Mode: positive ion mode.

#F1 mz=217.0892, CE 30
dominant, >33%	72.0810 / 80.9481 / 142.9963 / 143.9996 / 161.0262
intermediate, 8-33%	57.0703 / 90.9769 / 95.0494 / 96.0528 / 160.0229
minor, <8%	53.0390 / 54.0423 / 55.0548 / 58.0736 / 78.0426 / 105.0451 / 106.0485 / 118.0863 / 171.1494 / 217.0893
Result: Probably not a sample metabolite as such: magnesium adduct ion, MgC4H16N3O4Na+. The spectrum may be mixed. Observed at 449 s.

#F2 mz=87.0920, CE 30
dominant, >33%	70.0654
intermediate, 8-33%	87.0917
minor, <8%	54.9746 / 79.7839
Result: C4H11N2+; most likely C4H10N2 as [M+H]+. No structure assigned. Observed at 450 s.
Peak formulas, by exact mass: 87.0917 = C4H11N2+ (precursor) | 70.0654 = C4H8N+ loss of NH3

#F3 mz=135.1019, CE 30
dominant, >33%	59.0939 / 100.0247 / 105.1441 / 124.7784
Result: Composition C6H15O3+; not identified further. This scan alone may not settle the call. Some main peaks are unassigned, so the spectrum may be mixed. Observed at 450 s.

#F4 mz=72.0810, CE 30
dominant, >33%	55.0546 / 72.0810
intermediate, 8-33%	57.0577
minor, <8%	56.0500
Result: Composition C4H10N+; not identified further. Observed at 451 s.
Peak formulas, by exact mass: 72.0810 = C4H10N+ (precursor) | 55.0546 = C4H7+ loss of NH3

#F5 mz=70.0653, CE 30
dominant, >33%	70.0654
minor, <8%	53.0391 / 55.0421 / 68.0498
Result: Composition C4H8N+; not identified further. Observed at 451 s.

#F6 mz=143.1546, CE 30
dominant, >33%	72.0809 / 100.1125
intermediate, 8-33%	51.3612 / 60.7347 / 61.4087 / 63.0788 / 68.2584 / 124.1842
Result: Composition C8H19N2+; not identified further. Observed at 451 s.
Peak formulas, by exact mass: 100.1125 = C6H14N+ loss of C2H5N | 72.0809 = C4H10N+ loss of C4H9N

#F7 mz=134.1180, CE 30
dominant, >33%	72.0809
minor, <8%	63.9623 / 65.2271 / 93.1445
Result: C6H16NO2+; most likely C6H15NO2 as [M+H]+. No structure assigned. This scan alone may not settle the call. Observed at 452 s.
Peak formulas, by exact mass: 72.0809 = C4H10N+ loss of C2H6O2

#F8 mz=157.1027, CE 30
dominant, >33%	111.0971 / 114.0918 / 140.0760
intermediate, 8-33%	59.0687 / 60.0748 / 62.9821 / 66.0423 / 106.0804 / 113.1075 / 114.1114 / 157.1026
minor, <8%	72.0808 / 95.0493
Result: Neutral losses: NH3 to 140.0760, CH2O2 to 111.0971. Observed at 453 s.

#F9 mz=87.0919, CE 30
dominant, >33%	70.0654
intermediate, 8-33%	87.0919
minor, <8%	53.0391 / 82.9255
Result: C4H11N2+; most likely C4H10N2 as [M+H]+. No structure assigned. Observed at 453 s.
Peak formulas, by exact mass: 87.0919 = C4H11N2+ (precursor) | 70.0654 = C4H8N+ loss of NH3
Ranked candidates for C4H10N2 [M+H]+: 2-methylcyclopropane-1,1-diamine, CC1CC1(N)N 19% | 1-imino-2-methylpropan-2-amine, CC(C)(N)C=N 7% | 3-iminobutan-2-amine, CC(=N)C(C)N 6% | 2-methylpropanimidamide, CC(C)C(=N)N 4% | none of these 64%

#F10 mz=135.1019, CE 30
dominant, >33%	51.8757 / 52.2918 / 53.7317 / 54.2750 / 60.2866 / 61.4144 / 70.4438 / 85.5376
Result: Composition C6H15O3+; not identified further. This scan alone may not settle the call. Some main peaks are unassigned, so the spectrum may be mixed. Observed at 453 s.

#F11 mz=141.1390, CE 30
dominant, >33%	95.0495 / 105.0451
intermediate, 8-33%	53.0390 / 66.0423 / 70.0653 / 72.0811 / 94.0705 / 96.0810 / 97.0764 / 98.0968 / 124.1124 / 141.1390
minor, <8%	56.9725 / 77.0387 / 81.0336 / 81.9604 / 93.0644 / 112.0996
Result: C8H17N2+; most likely C8H16N2 as [M+H]+. No structure assigned. Some main peaks are unassigned, so the spectrum may be mixed. The spectrum may be mixed. Observed at 454 s.

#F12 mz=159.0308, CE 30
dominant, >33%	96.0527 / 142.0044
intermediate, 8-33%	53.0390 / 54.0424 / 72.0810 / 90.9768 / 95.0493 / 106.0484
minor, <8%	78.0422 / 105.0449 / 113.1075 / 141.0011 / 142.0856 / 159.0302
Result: Neutral losses: NH3 to 142.0044. Low-mass fragments fit 95.0493 C6H7O+, 53.0390 C4H5+. Observed at 454 s.

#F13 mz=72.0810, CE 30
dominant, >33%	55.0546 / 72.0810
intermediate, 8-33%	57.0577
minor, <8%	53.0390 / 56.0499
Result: Composition C4H10N+; not identified further. Observed at 454 s.
Peak formulas, by exact mass: 72.0810 = C4H10N+ (precursor) | 55.0546 = C4H7+ loss of NH3

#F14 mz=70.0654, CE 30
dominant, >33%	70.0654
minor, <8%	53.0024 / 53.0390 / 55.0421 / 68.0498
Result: Composition C4H8N+; not identified further. Observed at 455 s.

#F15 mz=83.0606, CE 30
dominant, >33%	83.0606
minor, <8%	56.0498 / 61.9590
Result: C4H7N2+; most likely C4H6N2 as [M+H]+. No structure assigned. This scan alone may not settle the call. Observed at 455 s.
Peak formulas, by exact mass: 83.0606 = C4H7N2+ (precursor) | 56.0498 = C3H6N+ loss of HCN
Ranked candidates for C4H6N2 [M+H]+: Fomepizole, Cc1cn[nH]c1 29% | 1-Methylimidazole, Cn1ccnc1 7% | 4-methylimidazole, Cc1cnc[nH]1 6% | none of these 58%

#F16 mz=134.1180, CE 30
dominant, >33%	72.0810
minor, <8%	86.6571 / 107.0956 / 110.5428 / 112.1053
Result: C6H16NO2+; most likely C6H15NO2 as [M+H]+. No structure assigned. Observed at 456 s.
Peak formulas, by exact mass: 72.0810 = C4H10N+ loss of C2H6O2
Ranked candidates for C6H15NO2 [M+H]+: 2-(2-(Dimethylamino)ethoxy)ethanol, CN(C)CCOCCO 24% | 2-(3-amino-2-methylpropoxy)ethanol, CC(CN)COCCO 4% | none of these 72%

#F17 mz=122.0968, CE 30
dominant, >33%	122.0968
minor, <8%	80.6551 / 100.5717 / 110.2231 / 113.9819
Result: Composition C8H12N+; not identified further. This scan alone may not settle the call. Observed at 456 s.

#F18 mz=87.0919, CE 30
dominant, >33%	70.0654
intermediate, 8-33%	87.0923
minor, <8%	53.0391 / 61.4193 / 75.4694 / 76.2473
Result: C4H11N2+; most likely C4H10N2 as [M+H]+. No structure assigned. This scan alone may not settle the call. Observed at 456 s.
Peak formulas, by exact mass: 87.0923 = C4H11N2+ (precursor) | 70.0654 = C4H8N+ loss of NH3
Ranked candidates for C4H10N2 [M+H]+: 2-methylcyclopropane-1,1-diamine, CC1CC1(N)N 12% | 1-imino-2-methylpropan-2-amine, CC(C)(N)C=N 7% | 3-iminobutan-2-amine, CC(=N)C(C)N 5% | 2-methylpropanimidamide, CC(C)C(=N)N 3% | none of these 73%

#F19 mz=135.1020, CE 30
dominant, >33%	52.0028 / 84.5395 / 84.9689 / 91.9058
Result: Tentative composition C6H15O3+. Some main peaks are unassigned, so the spectrum may be mixed. Observed at 457 s.

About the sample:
Organism or sample type: Homo sapiens
MS platform: Thermo Q Exactive Plus Orbitrap
Method: HILIC, positive mode
Time: time point 19
Material: jejunum lumen supernatant
Sample metadata: factor: Time point 19
Title: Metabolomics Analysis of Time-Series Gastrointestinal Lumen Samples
